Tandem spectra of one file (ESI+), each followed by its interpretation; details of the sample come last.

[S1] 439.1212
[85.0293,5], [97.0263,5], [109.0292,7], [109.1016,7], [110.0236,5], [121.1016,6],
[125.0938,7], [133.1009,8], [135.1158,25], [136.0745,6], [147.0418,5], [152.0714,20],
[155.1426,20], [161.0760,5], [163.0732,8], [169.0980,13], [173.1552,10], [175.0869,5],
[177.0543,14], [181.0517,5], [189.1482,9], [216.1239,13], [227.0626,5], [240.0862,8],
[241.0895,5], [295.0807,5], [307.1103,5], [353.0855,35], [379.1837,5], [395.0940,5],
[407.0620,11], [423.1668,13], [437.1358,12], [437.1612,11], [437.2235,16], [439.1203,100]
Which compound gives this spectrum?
Ion formula probably C18H24NaO11+. Retention time: 138 s.

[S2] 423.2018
[107.0477,5], [123.0444,4] (C7H7O2+), [151.0740,2], [152.0443,3], [161.0604,8] (C10H9O2+), [163.0747,13] (C10H11O2+),
[167.0706,100] (C9H11O3+), [168.0730,8], [169.0777,3], [175.0766,2], [176.0716,10], [177.0523,3],
[181.0864,7] (C10H13O3+), [193.0859,14] (C11H13O3+), [201.0907,2], [219.1060,3], [229.0883,4], [233.1159,4],
[234.1225,2], [237.1110,6], [242.1214,2], [249.1112,2], [251.1258,2], [291.1046,3],
[323.1262,3], [355.1553,21] (C21H23O5+ loss of CH8O3), [356.1527,3], [387.1812,12] (C22H27O6+ loss of 2 H2O), [405.1900,10] (C22H29O7+ loss of H2O)
Annotation?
[M+H]+ of C22H30O8; best candidate, uncertain: 5,5'-Dimethoxysecoisolariciresinol, COc1cc(CC(CO)C(CO)Cc2cc(OC)c(O)c(OC)c2)cc(OC)c1O. Retention time: 142 s.
Possible structures for C22H30O8 [M+H]+ (probability): 5,5'-Dimethoxysecoisolariciresinol, COc1cc(CC(CO)C(CO)Cc2cc(OC)c(O)c(OC)c2)cc(OC)c1O (0.56) | not listed (0.44)

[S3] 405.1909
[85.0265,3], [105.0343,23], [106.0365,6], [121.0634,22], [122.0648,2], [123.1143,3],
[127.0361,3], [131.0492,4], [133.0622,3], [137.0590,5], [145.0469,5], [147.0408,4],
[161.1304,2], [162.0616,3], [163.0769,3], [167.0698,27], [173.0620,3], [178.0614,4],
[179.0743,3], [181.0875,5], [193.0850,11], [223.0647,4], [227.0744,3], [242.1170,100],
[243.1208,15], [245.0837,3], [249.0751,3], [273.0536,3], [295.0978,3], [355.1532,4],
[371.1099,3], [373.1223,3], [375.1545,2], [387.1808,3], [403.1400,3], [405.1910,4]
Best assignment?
Ion formula C22H29O7+; adduct and structure open. This scan alone may not settle the call. Retention time: 142 s.

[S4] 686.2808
[117.0342,6] (C8H5O+), [121.0645,16] (C8H9O+), [137.0582,3], [145.0280,29] (C9H5O2+), [146.0307,2], [147.0433,4] (C9H7O2+),
[149.0592,5] (C9H9O2+), [152.1070,9] (C9H14NO+), [153.1111,2], [175.0390,5] (C10H7O3+), [177.0546,100] (C10H9O3+), [178.0580,9],
[194.0568,2], [201.0526,3], [205.0502,4] (C11H9O4+), [207.0650,4], [321.0974,5] (C16H17O7+), [325.1073,4] (C19H17O5+),
[339.1090,5] (C16H19O8+), [355.1148,2], [489.1982,15] (C22H33O12+), [490.2043,5], [638.2591,4], [668.2766,3],
[686.2801,81] (C35H44NO13+ (precursor))
Identity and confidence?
Ion formula probably C35H44NO13+. Retention time: 142 s.

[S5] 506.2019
[117.0338,4] (C8H5O+), [121.0279,3], [137.0590,4], [145.0287,25] (C9H5O2+), [145.0639,4] (C10H9O+), [146.0322,2],
[149.0579,2], [150.0903,5], [177.0548,98] (C10H9O3+), [178.0576,13], [190.0871,4], [206.1190,3],
[242.1200,3], [259.0952,5], [326.1388,100] (C19H20NO4+), [327.1408,17], [328.1441,3], [344.1520,4]
What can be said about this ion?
Ion formula probably C25H32NO10+. Retention time: 143 s.

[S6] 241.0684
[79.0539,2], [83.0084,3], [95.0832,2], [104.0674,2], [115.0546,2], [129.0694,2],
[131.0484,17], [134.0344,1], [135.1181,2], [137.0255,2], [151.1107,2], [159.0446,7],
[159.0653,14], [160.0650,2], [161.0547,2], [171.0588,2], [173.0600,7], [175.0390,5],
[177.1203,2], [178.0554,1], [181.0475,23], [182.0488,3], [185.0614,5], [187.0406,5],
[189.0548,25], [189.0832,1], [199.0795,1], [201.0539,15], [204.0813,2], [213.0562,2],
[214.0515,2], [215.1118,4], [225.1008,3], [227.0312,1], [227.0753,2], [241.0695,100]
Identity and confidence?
Ion formula probably C9H14NaO6+. Retention time: 144 s.

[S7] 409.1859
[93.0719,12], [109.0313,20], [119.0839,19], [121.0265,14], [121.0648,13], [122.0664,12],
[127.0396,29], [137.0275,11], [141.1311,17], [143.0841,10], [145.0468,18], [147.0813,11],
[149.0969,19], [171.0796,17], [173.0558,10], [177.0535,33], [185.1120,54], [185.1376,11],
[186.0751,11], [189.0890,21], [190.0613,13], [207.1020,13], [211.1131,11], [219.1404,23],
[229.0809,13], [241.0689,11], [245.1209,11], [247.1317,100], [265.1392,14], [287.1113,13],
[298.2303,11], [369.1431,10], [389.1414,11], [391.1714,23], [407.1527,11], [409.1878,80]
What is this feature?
Ion formula C21H29O8+; adduct and structure open. This scan alone may not settle the call. Retention time: 144 s.

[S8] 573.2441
[85.0279,1] (C4H5O2+), [109.0281,1] (C6H5O2+), [146.0594,2] (C9H8NO+), [147.0435,3] (C9H7O2+), [160.0752,9] (C10H10NO+), [167.0702,2] (C9H11O3+),
[173.0596,3] (C11H9O2+), [174.0589,1], [175.0393,7] (C10H7O3+), [176.0417,2], [177.0537,1], [181.0495,1] (C9H9O4+),
[186.0508,1], [188.0692,1], [190.0888,1], [191.0710,1] (C11H11O3+), [201.0554,1], [205.0848,2],
[205.1340,4] (C12H17N2O+), [207.0646,20] (C11H11O4+), [208.0693,2], [219.0641,1], [233.0834,1], [308.0936,1],
[313.0706,1], [324.1223,3] (C19H18NO4+), [327.1610,1], [338.1392,1] (C20H20NO4+), [345.2407,1], [349.1397,1] (C17H21N2O6+),
[351.1128,2], [366.1361,5], [367.1409,1], [395.1695,1] (C20H27O8+), [570.3120,1], [573.2442,100] (C29H37N2O10+ (precursor))
Best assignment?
C29H37N2O10+; most likely C29H36N2O10 as [M+H]+. No structure assigned. Retention time: 146 s.

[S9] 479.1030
[81.0334,18] (C5H5O+), [85.0286,18] (C4H5O2+), [87.0080,5] (C3H3O3+), [93.0695,35] (C7H9+), [97.0279,9] (C5H5O2+), [99.0443,10] (C5H7O2+),
[105.0191,8] (C3H5O4+), [109.0287,29] (C6H5O2+), [121.0645,100] (C8H9O+), [121.1007,66] (C9H13+), [122.0666,9], [123.1167,5] (C9H15+),
[127.0387,70] (C6H7O3+), [128.0420,6], [137.0590,8] (C8H9O2+), [139.1100,8], [145.0496,6] (C6H9O4+), [149.0957,18] (C10H13O+),
[152.1071,74], [153.1086,6], [167.1064,9] (C10H15O2+), [189.0389,9] (C7H9O6+), [200.0701,9], [213.0416,14],
[229.0865,38] (C14H13O3+), [231.0511,21] (C9H11O7+), [251.0695,21] (C16H11O3+), [273.0606,7] (C11H13O8+), [293.1391,7], [307.0948,5],
[327.1212,7], [357.1338,16], [461.0939,12] (C18H21O14+ loss of H2O), [462.0974,5], [462.2500,28], [463.2515,6]
Which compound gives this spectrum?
Ion formula probably C18H23O15+. Another ion of the same compound would help confirm this. Retention time: 146 s.

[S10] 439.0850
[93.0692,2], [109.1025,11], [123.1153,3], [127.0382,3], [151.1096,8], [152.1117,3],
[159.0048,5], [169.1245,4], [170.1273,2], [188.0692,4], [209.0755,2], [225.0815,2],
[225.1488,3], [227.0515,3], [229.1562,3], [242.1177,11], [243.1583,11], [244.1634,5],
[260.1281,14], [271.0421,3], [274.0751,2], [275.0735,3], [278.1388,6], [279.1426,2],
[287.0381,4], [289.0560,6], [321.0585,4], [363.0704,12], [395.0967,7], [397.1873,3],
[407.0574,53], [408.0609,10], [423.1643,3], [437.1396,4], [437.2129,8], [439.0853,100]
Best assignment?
Ion formula probably C17H20NaO12+. This scan alone may not settle the call. Retention time: 151 s.

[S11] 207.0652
[77.0400,4], [83.0492,2], [91.0531,8], [97.0642,2], [99.0503,4], [103.0593,3],
[110.0594,3], [117.0191,2], [119.0489,47] (C8H7O+ loss of C3H4O3), [120.0533,3], [120.0813,3], [121.0634,3],
[122.0335,2], [129.0360,2], [132.0177,4], [134.0672,3], [135.0536,2], [145.0216,2],
[147.0437,54] (C9H7O2+ loss of C2H4O2), [148.0463,3], [149.0610,2], [149.1387,4], [151.0752,3] (C9H11O2+ loss of C2O2), [157.0372,3],
[158.0486,3], [161.0232,3] (C9H5O3+ loss of C2H6O), [163.0304,4], [175.0391,64] (C10H7O3+ loss of CH4O), [176.0435,11], [179.0717,20],
[180.0632,4], [188.0963,4], [189.1293,4], [191.1444,2], [194.0558,3], [207.0663,100] (C11H11O4+ (precursor))
Annotation?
Ion formula C11H11O4+; adduct and structure open. This scan alone may not settle the call. Retention time: 152 s.

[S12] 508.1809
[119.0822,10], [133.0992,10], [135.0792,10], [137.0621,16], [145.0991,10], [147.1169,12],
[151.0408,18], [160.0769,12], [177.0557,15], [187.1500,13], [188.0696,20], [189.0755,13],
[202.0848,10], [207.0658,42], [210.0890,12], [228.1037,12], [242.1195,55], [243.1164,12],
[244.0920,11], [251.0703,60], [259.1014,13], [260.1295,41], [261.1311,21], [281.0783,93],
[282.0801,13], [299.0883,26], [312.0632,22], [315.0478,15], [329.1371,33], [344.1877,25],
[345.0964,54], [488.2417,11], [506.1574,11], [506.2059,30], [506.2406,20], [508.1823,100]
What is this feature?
Ion formula C24H30NO11+; adduct and structure open. This scan alone may not settle the call. Retention time: 152 s.

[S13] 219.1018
[115.0550,2] (C9H7+), [117.0705,1] (C9H9+), [128.0616,5] (C10H8+•), [129.0702,10] (C10H9+ loss of C3H6O3), [130.0732,2], [131.0470,2],
[131.0845,9], [137.0625,2], [141.0703,7] (C11H9+ loss of C2H6O3), [142.0760,2], [144.0578,3], [145.0654,2] (C10H9O+ loss of C3H6O2),
[146.0712,6], [147.1140,1], [157.0641,10] (C11H9O+ loss of C2H6O2), [158.0719,7] (C11H10O+•), [159.0383,1], [159.0795,8],
[160.0840,2], [161.0966,1], [169.0632,3], [170.0736,4] (C12H10O+•), [171.0815,1] (C12H11O+ loss of CH4O2), [173.0619,2],
[174.0675,24] (C11H10O2+•), [175.0731,7], [186.0663,7], [187.0721,2], [188.0825,2], [189.0911,29] (C12H13O2+ loss of CH2O),
[190.0947,6], [191.1072,2] (C12H15O2+ loss of CO), [200.0707,3], [201.0914,15] (C13H13O2+ loss of H2O), [202.0948,2], [219.1026,100] (C13H15O3+ (precursor))
Best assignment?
C13H15O3+; most likely C13H14O3 as [M+H]+. No structure assigned. This scan alone may not settle the call. Retention time: 154 s.

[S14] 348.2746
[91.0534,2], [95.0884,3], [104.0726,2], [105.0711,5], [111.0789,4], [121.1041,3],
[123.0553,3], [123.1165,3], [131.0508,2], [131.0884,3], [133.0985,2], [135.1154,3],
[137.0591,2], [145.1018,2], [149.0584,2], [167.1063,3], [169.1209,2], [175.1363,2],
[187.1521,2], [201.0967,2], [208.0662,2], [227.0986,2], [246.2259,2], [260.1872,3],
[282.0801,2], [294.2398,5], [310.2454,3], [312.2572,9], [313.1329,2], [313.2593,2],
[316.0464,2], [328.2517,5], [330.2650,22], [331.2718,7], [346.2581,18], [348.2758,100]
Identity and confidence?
Ion formula probably C18H38NO5+. Retention time: 154 s.

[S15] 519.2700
[93.0690,4] (C7H9+), [111.0814,2] (C7H11O+), [121.1013,12] (C9H13+), [122.1041,2], [127.0392,2] (C6H7O3+), [131.0867,2],
[133.1032,2], [137.0614,2], [139.1105,2], [146.0599,4] (C9H8NO+), [147.0675,1], [148.0764,10] (C9H10NO+),
[149.0956,3] (C10H13O+), [160.0761,39] (C10H10NO+), [161.0779,4], [172.0755,1], [175.0392,3] (C10H7O3+), [177.0543,2] (C10H9O3+),
[188.0709,1], [190.0858,1], [191.1176,9] (C11H15N2O+), [207.0658,8] (C11H11O4+), [219.1016,7] (C13H15O3+), [237.1106,1],
[243.1042,2], [259.0964,6] (C15H15O4+), [280.1693,1], [293.1408,2], [325.1026,1], [361.0893,1],
[470.2165,3] (C26H32NO7+ loss of CH7NO), [501.2616,1], [517.1331,2], [517.2225,1], [517.3016,2], [519.2708,100] (C27H39N2O8+ (precursor))
What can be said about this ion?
C27H39N2O8+; most likely C27H38N2O8 as [M+H]+. No structure assigned. This scan alone may not settle the call. Retention time: 155 s.

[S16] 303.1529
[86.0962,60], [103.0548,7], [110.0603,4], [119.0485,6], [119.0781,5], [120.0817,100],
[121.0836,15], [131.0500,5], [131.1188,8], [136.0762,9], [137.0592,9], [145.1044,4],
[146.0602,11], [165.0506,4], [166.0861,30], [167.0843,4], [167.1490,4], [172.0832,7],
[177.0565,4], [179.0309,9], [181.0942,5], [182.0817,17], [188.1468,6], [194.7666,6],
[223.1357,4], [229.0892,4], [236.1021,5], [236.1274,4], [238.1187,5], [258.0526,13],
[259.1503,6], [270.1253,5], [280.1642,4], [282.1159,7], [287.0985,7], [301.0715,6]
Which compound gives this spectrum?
By mass alone: 136.0762 C8H10NO+, 103.0548 C8H7+, 86.0962 C5H12N+. Commonly read as 86.0962 (leucine or isoleucine immonium), though other structures fit. Retention time: 156 s.

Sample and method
Organism or sample type: Citrus sinensis
Mass spectrometer: maXis 4G
Preparation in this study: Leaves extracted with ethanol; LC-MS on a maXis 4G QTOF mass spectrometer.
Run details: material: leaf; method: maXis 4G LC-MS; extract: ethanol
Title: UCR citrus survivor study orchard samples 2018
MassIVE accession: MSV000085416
